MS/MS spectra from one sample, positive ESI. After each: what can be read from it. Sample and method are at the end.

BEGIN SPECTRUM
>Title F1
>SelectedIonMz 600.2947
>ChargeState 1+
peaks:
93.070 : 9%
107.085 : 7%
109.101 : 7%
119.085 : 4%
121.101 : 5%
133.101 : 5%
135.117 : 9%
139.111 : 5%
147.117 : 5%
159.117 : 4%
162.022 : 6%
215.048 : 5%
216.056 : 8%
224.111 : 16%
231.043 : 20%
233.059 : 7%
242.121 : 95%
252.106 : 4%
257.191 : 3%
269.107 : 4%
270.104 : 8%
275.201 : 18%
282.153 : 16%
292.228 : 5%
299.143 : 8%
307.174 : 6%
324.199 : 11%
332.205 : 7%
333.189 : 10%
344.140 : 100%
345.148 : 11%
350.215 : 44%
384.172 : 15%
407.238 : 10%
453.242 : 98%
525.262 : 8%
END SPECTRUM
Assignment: Small ions: 139.111 C9H15O+, 135.117 C10H15+, 133.101 C10H13+, 121.101 C9H13+, 109.101 C8H13+, 107.085 C8H11+, 93.070 C7H9+. RT = 11.4 min

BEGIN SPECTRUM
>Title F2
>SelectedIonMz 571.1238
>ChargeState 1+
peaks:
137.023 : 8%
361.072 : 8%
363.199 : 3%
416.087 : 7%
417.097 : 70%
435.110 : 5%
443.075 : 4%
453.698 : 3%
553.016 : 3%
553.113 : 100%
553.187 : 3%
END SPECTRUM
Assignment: Ion formula probably C31H23O11+. This scan alone may not settle the call. RT = 11.5 min

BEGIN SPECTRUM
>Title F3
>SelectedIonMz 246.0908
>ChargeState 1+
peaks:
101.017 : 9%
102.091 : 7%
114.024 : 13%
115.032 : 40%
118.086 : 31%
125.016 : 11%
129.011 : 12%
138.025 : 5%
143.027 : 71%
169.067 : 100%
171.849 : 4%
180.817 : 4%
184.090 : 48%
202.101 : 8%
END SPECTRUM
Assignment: [M+H]+ of C9H15N3O3S; a weak lead is C[N+](C)(C)C(C(=O)[O-])C(O)c1c[nH]c(=S)[nH]1 or something close to it. Estimated probability 0.51. RT = 11.5 min.
Ranked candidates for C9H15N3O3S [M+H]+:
C[N+](C)(C)C(C(=O)[O-])C(O)c1c[nH]c(=S)[nH]1: 33%
none of these: 67%
Peak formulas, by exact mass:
101.017 C3H5N2S+
102.091 C5H12NO+
115.032 C4H7N2S+
118.086 C5H12NO2+
125.016 C5H5N2S+
129.011 C4H5N2OS+
143.027 C5H7N2OS+
169.067 C7H11N3S+•
184.090 C8H14N3S+
202.101 C8H16N3OS+

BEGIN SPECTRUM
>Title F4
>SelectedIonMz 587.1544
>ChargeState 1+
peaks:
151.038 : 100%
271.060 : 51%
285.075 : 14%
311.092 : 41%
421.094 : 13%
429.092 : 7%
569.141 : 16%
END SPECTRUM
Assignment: Ion formula probably C32H27O11+. Estimated probability 0.64. RT = 11.5 min.
Peak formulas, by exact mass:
151.038 C8H7O3+
271.060 C15H11O5+
285.075 C16H13O5+
569.141 C32H25O10+

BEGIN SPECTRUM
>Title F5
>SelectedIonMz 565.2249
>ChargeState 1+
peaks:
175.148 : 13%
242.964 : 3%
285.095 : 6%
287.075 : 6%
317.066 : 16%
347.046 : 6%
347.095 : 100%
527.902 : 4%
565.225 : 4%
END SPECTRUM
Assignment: C26H38NaO12+; most likely C26H38O12 as [M+Na]+. No structure assigned. Estimated probability 0.82. RT = 11.5 min.
Peak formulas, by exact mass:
175.148 C13H19+
285.095 C13H17O7+
287.075 C12H15O8+
347.095 C12H20NaO10+
565.225 precursor

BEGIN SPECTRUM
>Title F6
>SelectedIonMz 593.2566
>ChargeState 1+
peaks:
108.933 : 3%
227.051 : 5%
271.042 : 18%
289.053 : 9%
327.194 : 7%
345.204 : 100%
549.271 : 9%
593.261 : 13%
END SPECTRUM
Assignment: C28H42NaO12+; most likely C28H42O12 as [M+Na]+. No structure assigned. RT = 11.5 min

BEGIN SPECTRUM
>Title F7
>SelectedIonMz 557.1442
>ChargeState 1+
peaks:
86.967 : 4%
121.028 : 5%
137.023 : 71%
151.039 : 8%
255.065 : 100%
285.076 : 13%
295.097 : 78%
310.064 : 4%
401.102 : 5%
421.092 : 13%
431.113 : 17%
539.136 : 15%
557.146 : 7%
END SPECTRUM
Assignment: C31H25O10+; most likely C31H24O10 as [M+H]+. No structure assigned. Estimated probability 0.76. RT = 11.5 min.
Peak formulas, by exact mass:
121.028 C7H5O2+
137.023 C7H5O3+
151.039 C8H7O3+
255.065 C15H11O4+
557.146 precursor

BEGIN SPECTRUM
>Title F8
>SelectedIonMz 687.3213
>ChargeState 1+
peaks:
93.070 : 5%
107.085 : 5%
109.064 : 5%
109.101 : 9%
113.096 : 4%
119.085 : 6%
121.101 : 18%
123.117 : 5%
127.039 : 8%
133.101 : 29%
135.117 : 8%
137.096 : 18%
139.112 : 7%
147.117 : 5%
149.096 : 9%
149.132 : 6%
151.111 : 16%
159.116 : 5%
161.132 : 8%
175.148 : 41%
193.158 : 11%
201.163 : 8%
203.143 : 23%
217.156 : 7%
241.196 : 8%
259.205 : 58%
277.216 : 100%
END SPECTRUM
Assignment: Small ions: 161.132 C12H17+, 151.111 C10H15O+, 149.132 C11H17+, 149.096 C10H13O+, 137.096 C9H13O+, 133.101 C10H13+, 127.039 C6H7O3+, 121.101 C9H13+, 119.085 C9H11+, 109.101 C8H13+, 109.064 C7H9O+. RT = 11.5 min

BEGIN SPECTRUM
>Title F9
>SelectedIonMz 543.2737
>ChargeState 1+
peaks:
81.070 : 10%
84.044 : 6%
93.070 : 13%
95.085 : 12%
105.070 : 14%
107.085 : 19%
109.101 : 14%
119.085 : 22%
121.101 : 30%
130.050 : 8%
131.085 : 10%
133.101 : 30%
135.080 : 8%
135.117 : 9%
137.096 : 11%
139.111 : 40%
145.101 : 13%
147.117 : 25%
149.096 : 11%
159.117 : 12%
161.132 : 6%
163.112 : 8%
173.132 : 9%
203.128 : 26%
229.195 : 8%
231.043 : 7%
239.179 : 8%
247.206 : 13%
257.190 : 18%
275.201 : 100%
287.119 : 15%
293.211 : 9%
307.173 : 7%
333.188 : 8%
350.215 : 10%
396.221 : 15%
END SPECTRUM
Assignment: Small ions: 173.132 C13H17+, 163.112 C11H15O+, 161.132 C12H17+, 159.117 C12H15+, 149.096 C10H13O+, 147.117 C11H15+, 145.101 C11H13+, 139.111 C9H15O+, 137.096 C9H13O+, 135.117 C10H15+, 135.080 C9H11O+, 133.101 C10H13+, 131.085 C10H11+, 130.050 C5H8NO3+, 121.101 C9H13+, 119.085 C9H11+, 109.101 C8H13+, 107.085 C8H11+, 105.070 C8H9+, 95.085 C7H11+, 93.070 C7H9+, 84.044 C4H6NO+, 81.070 C6H9+. RT = 11.5 min

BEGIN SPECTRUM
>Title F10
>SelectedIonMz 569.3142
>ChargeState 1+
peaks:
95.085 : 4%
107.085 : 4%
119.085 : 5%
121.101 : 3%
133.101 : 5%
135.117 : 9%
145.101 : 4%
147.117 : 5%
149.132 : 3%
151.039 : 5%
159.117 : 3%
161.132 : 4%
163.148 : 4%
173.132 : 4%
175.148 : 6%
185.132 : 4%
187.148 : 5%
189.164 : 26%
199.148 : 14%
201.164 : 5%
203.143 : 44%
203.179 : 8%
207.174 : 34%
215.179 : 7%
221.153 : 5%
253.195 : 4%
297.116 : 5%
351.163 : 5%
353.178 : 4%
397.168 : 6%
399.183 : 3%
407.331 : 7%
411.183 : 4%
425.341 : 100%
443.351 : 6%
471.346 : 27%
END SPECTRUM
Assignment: C30H49O8S+; most likely C30H48O8S as [M+H]+. No structure assigned. Estimated probability 0.88. RT = 11.6 min.
Peak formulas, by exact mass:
119.085 C9H11+
133.101 C10H13+
135.117 C10H15+
147.117 C11H15+
151.039 C8H7O3+
161.132 C12H17+
173.132 C13H17+
175.148 C13H19+
187.148 C14H19+
189.164 C14H21+
199.148 C15H19+
201.164 C15H21+
203.143 C14H19O+
203.179 C15H23+
207.174 C14H23O+
215.179 C16H23+
221.153 C14H21O2+
297.116 C15H21O4S+
397.168 C20H29O6S+
407.331 C29H43O+
425.341 C29H45O2+
443.351 C29H47O3+
471.346 C30H47O4+

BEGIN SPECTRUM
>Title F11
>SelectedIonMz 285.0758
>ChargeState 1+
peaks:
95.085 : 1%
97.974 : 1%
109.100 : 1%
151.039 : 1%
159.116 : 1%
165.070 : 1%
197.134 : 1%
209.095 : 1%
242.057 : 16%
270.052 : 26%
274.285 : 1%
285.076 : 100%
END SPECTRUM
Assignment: [M+H]+ of C16H12O5; a weak lead is Acacetin, COc1ccc(-c2cc(=O)c3c(O)cc(O)cc3o2)cc1 or something close to it. Estimated probability 0.52. RT = 11.6 min.
Ranked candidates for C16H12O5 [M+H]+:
Acacetin, COc1ccc(-c2cc(=O)c3c(O)cc(O)cc3o2)cc1: 10%
Genkwanin, COc1cc(O)c2c(=O)cc(-c3ccc(O)cc3)oc2c1: 8%
none of these: 82%
Peak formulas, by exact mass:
151.039 C8H7O3+
242.057 C14H10O4+•
270.052 C15H10O5+•
285.076 precursor

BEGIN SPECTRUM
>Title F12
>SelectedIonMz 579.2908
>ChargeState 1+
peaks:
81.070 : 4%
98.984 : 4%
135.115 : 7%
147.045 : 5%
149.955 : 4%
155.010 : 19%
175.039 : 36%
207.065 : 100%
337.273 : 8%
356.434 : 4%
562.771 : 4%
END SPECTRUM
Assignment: Ion formula probably C27H48O11P+. Another ion of the same compound would help confirm this. Estimated probability 0.55. RT = 11.6 min.
Peak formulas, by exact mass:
81.070 C6H9+
98.984 H4O4P+
135.115 C10H15+
155.010 C3H8O5P+
175.039 C10H7O3+
207.065 C11H11O4+
337.273 C21H37O3+

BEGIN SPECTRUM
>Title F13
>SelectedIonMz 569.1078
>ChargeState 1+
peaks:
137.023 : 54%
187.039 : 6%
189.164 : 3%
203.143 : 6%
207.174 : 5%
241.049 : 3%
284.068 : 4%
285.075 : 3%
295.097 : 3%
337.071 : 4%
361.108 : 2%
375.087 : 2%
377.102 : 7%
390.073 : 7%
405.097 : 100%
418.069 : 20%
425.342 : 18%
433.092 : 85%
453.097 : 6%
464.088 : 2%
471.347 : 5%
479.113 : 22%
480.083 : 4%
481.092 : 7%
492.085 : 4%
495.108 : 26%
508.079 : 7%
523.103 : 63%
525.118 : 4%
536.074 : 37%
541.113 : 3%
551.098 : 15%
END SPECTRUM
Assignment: C31H21O11+; most likely C31H20O11 as [M+H]+. No structure assigned. RT = 11.6 min

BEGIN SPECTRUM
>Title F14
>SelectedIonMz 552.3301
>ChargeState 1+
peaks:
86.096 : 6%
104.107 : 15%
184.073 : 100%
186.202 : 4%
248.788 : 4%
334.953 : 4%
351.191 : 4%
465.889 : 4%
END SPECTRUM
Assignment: A weak lead: LPC 18:2;O2, C26H50NO9P, [M+H]+. Estimated probability 0.88. RT = 11.6 min.
Peak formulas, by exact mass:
86.096 C5H12N+
104.107 C5H14NO+
184.073 C5H15NO4P+

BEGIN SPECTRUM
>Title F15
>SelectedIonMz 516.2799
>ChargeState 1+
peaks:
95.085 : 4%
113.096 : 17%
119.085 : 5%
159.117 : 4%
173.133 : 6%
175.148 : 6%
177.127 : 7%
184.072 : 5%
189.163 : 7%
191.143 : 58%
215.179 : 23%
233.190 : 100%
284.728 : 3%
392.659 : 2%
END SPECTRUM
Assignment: Ion formula probably C25H42NO10+. Estimated probability 0.57. RT = 11.7 min.
Peak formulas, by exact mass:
95.085 C7H11+
113.096 C7H13O+
119.085 C9H11+
173.133 C13H17+
175.148 C13H19+
177.127 C12H17O+
189.163 C14H21+
191.143 C13H19O+
215.179 C16H23+
233.190 C16H25O+

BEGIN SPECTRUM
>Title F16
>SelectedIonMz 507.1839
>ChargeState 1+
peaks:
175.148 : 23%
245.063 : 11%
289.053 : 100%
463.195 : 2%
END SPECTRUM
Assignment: Ion formula probably C23H32NaO11+. RT = 11.7 min

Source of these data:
Sample origin: Sorghum bicolor
Mass spectrometer: Orbitrap Fusion
Strain: accession PI29
Method: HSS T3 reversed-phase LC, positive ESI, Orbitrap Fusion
Material: root
Dataset: Sorghum Root Metabolomics
